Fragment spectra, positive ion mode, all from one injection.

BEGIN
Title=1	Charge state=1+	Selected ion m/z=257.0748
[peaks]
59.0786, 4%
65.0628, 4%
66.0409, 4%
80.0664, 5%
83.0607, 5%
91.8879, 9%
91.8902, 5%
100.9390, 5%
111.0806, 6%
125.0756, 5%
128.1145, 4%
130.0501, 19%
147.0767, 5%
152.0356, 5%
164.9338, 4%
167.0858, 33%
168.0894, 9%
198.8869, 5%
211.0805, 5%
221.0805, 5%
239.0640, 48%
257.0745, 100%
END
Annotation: Tentative composition C14H13N2OS+. This scan alone may not settle the call. Observed at 2.7 min.
Assigned peaks: m/z 257.0745 C14H13N2OS+ (precursor); m/z 239.0640 C14H11N2S+ loss of H2O; m/z 167.0858 C13H11+ loss of CH2N2OS; m/z 83.0607 C4H7N2+

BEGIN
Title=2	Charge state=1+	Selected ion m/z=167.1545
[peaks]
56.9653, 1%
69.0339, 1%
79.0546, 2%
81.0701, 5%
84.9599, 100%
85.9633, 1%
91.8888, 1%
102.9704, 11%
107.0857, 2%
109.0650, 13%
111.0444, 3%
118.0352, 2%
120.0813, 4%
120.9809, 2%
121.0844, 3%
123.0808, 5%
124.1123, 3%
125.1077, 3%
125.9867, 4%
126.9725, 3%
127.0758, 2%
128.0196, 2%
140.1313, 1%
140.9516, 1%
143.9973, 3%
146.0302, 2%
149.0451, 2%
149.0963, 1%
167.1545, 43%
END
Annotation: Tentative composition C10H19N2+. The call may need more than this one scan. Some main peaks are unassigned, so the spectrum may be mixed. Observed at 2.7 min.

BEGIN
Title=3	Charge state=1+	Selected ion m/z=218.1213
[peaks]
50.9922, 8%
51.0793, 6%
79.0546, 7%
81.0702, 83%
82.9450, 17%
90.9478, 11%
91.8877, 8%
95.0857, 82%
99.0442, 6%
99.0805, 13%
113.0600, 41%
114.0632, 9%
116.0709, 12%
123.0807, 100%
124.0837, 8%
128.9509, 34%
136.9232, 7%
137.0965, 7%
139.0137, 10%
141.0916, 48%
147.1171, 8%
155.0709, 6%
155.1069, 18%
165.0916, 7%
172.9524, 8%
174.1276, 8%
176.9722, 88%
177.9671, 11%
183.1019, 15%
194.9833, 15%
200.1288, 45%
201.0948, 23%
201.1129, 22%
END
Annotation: Tentative composition C10H20NO2S+. The call may need more than this one scan. Observed at 2.7 min.
Assigned peaks: m/z 201.0948 C10H17O2S+ loss of NH3; m/z 155.1069 C9H15O2+ loss of CH5NS; m/z 141.0916 C8H13O2+ loss of C2H7NS; m/z 137.0965 C9H13O+ loss of CH7NOS; m/z 123.0807 C8H11O+ loss of C2H9NOS; m/z 116.0709 C5H10NO2+; m/z 113.0600 C6H9O2+; m/z 99.0805 C6H11O+; m/z 99.0442 C5H7O2+; m/z 95.0857 C7H11+; m/z 81.0702 C6H9+; m/z 79.0546 C6H7+

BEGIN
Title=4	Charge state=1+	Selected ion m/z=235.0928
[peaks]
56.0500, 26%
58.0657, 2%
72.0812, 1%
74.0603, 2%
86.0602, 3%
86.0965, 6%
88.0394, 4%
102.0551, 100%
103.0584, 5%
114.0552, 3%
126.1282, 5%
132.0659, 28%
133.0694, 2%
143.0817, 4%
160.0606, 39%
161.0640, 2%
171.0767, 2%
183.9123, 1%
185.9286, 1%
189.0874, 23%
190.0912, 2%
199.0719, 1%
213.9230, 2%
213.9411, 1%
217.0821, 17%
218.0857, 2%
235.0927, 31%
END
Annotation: [M+H]+ of C8H14N2O6, probably Ethylenediaminetriacetic acid, O=C(O)CNCCN(CC(=O)O)CC(=O)O. Class: Carboxylic acids and derivatives. Observed at 2.8 min.
Structure candidates for C8H14N2O6 [M+H]+, most likely first: 71% Ethylenediaminetriacetic acid, O=C(O)CNCCN(CC(=O)O)CC(=O)O; 29% something else
Assigned peaks: m/z 235.0927 C8H15N2O6+ (precursor); m/z 217.0821 C8H13N2O5+ loss of H2O; m/z 189.0874 C7H13N2O4+ loss of CH2O2; m/z 160.0606 C6H10NO4+ from *CCN(CC(=O)O)CC(=O)O; m/z 132.0659 C5H10NO3+; m/z 102.0551 C4H8NO2+ from *CCNCC(=O)O; m/z 88.0394 C3H6NO2+; m/z 86.0965 C5H12N+; m/z 56.0500 C3H6N+

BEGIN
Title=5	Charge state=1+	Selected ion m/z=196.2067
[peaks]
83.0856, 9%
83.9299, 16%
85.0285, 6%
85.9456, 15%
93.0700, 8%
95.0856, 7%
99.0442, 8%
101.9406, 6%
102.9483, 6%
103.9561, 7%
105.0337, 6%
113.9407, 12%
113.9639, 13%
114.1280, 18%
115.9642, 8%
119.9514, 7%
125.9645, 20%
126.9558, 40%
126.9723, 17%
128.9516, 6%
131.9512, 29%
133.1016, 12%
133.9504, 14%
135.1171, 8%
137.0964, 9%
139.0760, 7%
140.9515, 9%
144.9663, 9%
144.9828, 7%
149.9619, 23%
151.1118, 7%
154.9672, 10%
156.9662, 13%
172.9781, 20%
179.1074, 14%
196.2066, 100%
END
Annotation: Tentative composition C13H26N+. This scan alone may not settle the call. Some main peaks are unassigned, so the spectrum may be mixed. Observed at 2.8 min.

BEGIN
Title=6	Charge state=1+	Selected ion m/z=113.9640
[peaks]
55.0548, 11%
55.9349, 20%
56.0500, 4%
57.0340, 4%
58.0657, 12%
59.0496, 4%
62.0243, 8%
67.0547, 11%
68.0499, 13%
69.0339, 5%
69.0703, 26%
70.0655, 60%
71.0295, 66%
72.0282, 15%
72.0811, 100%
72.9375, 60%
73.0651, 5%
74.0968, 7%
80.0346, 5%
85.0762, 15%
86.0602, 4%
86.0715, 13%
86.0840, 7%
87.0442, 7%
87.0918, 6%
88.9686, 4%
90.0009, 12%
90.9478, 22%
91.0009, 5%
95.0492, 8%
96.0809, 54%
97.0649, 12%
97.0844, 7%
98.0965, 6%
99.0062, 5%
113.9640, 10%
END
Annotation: Likely iron adduct ion: FeC2H4NO+. This scan alone may not settle the call. Observed at 2.8 min.

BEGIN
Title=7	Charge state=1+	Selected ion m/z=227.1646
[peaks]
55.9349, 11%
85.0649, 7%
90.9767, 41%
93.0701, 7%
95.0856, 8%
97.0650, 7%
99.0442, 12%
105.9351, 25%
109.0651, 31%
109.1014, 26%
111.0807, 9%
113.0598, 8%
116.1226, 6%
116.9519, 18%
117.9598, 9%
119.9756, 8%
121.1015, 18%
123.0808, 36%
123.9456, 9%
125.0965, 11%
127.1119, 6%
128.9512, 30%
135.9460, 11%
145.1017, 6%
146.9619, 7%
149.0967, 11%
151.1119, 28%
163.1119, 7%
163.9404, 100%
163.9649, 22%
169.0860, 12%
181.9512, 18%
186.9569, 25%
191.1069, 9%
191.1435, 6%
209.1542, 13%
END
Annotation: Tentative composition C13H23O3+. Some main peaks are unassigned, so the spectrum may be mixed. Observed at 2.8 min.

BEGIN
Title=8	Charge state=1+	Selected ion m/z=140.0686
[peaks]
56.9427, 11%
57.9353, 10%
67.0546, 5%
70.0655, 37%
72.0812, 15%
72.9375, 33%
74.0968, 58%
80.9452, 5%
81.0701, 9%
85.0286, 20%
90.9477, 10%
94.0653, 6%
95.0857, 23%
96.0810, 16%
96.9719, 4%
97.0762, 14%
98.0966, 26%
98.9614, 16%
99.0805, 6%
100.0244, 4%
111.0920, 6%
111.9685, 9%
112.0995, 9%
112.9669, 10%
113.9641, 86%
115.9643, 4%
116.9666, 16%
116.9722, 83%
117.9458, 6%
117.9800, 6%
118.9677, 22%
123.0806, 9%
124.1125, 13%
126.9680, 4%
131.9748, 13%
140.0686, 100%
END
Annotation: Low-mass fragments fit 72.0812 C4H10N+, 70.0655 C4H8N+. Commonly read as 70.0655 (proline immonium), though other structures fit. Observed at 2.8 min.

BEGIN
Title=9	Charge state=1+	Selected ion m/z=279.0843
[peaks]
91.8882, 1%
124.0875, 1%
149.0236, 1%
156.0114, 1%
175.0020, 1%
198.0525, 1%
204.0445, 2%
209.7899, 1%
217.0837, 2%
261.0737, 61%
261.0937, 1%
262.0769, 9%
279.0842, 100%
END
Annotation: Tentative composition C12H16NaO6+. Observed at 2.8 min.
Assigned peaks: m/z 279.0842 C12H16NaO6+ (precursor); m/z 261.0737 C12H14NaO5+ loss of H2O

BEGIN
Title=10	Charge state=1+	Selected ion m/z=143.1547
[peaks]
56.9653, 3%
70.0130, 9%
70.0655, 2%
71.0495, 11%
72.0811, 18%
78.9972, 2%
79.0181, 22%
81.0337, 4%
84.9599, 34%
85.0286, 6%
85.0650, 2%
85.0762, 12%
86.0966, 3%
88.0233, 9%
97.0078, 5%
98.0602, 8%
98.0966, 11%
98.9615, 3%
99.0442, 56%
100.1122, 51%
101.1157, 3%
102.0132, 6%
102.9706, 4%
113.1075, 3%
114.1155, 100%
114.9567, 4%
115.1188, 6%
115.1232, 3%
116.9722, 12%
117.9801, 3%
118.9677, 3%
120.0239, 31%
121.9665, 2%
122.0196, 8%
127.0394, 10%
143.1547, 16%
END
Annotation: C8H19N2+; most likely C8H18N2 as [M+H]+. No structure assigned. Observed at 2.9 min.
Assigned peaks: m/z 143.1547 C8H19N2+ (precursor); m/z 100.1122 C6H14N+ loss of C2H5N; m/z 98.0966 C6H12N+ loss of C2H7N; m/z 85.0762 C4H9N2+ loss of C4H10; m/z 72.0811 C4H10N+ loss of C4H9N

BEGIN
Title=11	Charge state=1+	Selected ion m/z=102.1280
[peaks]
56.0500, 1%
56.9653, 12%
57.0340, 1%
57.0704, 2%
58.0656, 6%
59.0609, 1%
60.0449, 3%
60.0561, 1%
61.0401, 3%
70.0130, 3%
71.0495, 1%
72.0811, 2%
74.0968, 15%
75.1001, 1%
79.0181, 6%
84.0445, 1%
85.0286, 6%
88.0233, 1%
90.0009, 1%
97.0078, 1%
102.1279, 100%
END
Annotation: C6H16N+; most likely C6H15N as [M+H]+. No structure assigned. Observed at 2.9 min.

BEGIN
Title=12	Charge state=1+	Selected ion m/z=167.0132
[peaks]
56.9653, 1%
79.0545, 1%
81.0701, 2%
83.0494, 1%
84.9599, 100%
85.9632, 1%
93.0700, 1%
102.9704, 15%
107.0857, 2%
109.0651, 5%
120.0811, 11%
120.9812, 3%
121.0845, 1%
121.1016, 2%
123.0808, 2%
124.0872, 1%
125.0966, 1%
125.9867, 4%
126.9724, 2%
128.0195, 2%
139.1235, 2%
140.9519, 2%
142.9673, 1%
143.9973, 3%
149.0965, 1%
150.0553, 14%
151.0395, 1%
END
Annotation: Likely calcium adduct ion: CaC5H7N2O2+. Observed at 2.9 min.

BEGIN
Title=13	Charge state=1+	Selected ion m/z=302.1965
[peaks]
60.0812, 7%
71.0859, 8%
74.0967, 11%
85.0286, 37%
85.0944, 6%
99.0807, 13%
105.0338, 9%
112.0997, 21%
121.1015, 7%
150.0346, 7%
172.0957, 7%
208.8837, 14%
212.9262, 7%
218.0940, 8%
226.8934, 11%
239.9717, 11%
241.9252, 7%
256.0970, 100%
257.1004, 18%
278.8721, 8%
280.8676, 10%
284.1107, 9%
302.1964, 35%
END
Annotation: The ion is C15H28NO5+. This scan alone may not settle the call. Some main peaks are unassigned, so the spectrum may be mixed. Observed at 2.9 min.

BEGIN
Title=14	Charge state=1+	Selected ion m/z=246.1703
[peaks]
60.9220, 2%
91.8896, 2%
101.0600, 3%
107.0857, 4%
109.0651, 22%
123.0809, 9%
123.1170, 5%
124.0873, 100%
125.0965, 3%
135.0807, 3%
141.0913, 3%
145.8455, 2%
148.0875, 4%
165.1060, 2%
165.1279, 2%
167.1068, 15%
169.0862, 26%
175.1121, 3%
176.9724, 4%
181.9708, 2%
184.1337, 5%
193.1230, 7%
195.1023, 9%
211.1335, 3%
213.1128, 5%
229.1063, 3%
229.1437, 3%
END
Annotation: C12H24NO4+; most likely C12H20O4 as [M+NH4]+. No structure assigned. Observed at 2.9 min.

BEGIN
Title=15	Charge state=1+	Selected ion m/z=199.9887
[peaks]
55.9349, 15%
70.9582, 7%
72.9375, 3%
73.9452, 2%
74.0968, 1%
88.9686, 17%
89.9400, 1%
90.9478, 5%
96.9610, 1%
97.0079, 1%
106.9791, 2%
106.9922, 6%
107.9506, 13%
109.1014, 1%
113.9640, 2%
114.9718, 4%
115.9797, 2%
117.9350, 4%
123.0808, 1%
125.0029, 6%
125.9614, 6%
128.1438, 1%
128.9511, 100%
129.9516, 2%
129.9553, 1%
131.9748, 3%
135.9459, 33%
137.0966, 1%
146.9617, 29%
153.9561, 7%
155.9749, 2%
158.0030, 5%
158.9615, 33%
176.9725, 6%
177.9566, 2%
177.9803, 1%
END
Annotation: Reads as inorganic or metal-containing ion. Observed at 2.9 min.

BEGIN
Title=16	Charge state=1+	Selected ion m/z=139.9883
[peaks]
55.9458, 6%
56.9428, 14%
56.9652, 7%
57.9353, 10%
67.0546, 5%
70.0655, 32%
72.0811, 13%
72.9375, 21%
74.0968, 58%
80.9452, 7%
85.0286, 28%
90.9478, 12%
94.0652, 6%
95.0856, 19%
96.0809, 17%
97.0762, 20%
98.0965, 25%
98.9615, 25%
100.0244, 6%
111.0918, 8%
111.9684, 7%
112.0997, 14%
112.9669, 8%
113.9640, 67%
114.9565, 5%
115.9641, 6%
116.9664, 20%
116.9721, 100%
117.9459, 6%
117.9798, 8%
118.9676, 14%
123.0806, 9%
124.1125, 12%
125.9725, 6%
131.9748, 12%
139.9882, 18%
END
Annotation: Reads as inorganic or metal-containing ion. Observed at 2.9 min.

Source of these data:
Organism or sample type: Homo sapiens
Instrument: Q Exactive
Study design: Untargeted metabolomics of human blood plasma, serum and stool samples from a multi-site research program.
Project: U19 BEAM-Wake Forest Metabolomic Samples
